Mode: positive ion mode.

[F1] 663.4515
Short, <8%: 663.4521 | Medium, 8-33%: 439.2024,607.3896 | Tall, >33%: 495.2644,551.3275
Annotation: [M+H]+ of C42H63O4P; probably Tris(2,4-di-tert-butylphenyl)phosphate, CC(C)(C)c1ccc(OP(=O)(Oc2ccc(C(C)(C)C)cc2C(C)(C)C)Oc2ccc(C(C)(C)C)cc2C(C)(C)C)c(C(C)(C)C)c1 or a near isomer. Class: Organic phosphoric acids and derivatives. Retention time: 3610 s.
Ranked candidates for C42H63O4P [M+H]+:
- Tris(2,4-di-tert-butylphenyl)phosphate, CC(C)(C)c1ccc(OP(=O)(Oc2ccc(C(C)(C)C)cc2C(C)(C)C)Oc2ccc(C(C)(C)C)cc2C(C)(C)C)c(C(C)(C)C)c1 (0.40)
- tris(3,5-ditert-butylphenyl) phosphate, CC(C)(C)c1cc(OP(=O)(Oc2cc(C(C)(C)C)cc(C(C)(C)C)c2)Oc2cc(C(C)(C)C)cc(C(C)(C)C)c2)cc(C(C)(C)C)c1 (0.04)
- not listed (0.56)
Peak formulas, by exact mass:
- 439.2024 C26H32O4P+
- 495.2644 C30H40O4P+ (loss of C12H24)
- 551.3275 C34H48O4P+ (loss of C8H16)
- 607.3896 C38H56O4P+ (loss of C4H8)
- 663.4521 C42H64O4P+ (precursor)

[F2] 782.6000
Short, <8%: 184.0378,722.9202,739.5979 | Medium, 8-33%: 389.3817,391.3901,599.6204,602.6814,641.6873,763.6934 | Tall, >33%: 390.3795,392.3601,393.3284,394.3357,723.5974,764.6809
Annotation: Ion formula probably C45H85NO7P+. Retention time: 3612 s.

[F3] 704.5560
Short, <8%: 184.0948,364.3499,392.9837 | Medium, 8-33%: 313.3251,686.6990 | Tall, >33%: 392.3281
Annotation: Lipid PE O-34:1 (C39H78NO7P, [M+H]+); chains and positions are not fixed. A better scan would help confirm this. Retention time: 3612 s.
Peak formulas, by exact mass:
- 392.3281 C21H47NO3P+

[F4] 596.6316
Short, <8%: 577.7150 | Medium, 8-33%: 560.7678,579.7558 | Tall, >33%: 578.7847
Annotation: Ion formula probably C39H82NO2+. Retention time: 3614 s.

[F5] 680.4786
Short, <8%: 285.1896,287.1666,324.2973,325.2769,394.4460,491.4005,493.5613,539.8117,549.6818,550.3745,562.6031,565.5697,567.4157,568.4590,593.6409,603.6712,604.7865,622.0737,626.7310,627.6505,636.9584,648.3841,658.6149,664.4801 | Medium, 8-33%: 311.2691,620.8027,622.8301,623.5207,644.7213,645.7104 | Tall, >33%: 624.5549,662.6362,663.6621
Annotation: Ion formula probably C42H67NO4P+. This ion alone may not settle the call. Much of the strong signal is not assigned to this ion. Retention time: 3615 s.

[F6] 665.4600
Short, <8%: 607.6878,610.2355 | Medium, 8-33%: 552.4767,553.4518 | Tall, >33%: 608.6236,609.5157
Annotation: Ion formula probably C42H64O4P+. What was isolated is the M+2 isotope of that ion. Retention time: 3617 s.

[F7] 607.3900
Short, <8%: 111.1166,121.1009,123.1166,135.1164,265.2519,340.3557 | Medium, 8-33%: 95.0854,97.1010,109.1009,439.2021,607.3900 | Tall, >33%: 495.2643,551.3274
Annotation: C38H56O4P+; most likely C38H55O4P as [M+H]+. No structure assigned. Retention time: 3617 s.
Ranked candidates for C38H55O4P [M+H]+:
- CC(C)(C)c1ccc(OP(=O)(Oc2ccc(C(C)(C)C)cc2C(C)(C)C)Oc2ccc(C(C)(C)C)cc2C(C)(C)C)cc1 (in silico) (0.15)
- (2-tert-butylphenyl) bis(2,4-ditert-butylphenyl) phosphate, CC(C)(C)c1ccc(OP(=O)(Oc2ccccc2C(C)(C)C)Oc2ccc(C(C)(C)C)cc2C(C)(C)C)c(C(C)(C)C)c1 (0.06)
- not listed (0.79)
Peak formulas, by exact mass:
- 95.0854 C7H11+
- 97.1010 C7H13+
- 109.1009 C8H13+
- 111.1166 C8H15+
- 121.1009 C9H13+
- 123.1166 C9H15+
- 135.1164 C10H15+
- 265.2519 C18H33O+
- 439.2021 C26H32O4P+ (loss of C12H24)
- 495.2643 C30H40O4P+ (loss of C8H16)
- 551.3274 C34H48O4P+ (loss of C4H8)
- 607.3900 C38H56O4P+ (precursor)

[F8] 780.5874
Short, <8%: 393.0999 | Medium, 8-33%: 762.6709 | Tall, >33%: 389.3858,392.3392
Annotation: Ion formula probably C45H83NO7P+. Retention time: 3619 s.

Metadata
Organism or sample type: Homo sapiens
Mass spectrometer: LTQ Orbitrap Velos
Study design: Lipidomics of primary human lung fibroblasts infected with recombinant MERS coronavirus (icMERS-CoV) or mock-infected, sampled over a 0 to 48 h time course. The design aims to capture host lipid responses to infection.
This injection: time: 48 h; material: primary lung fibroblasts; treatment: mock infection (control); method: lipidomics LC-MS/MS, HSST3 column, positive mode
Project: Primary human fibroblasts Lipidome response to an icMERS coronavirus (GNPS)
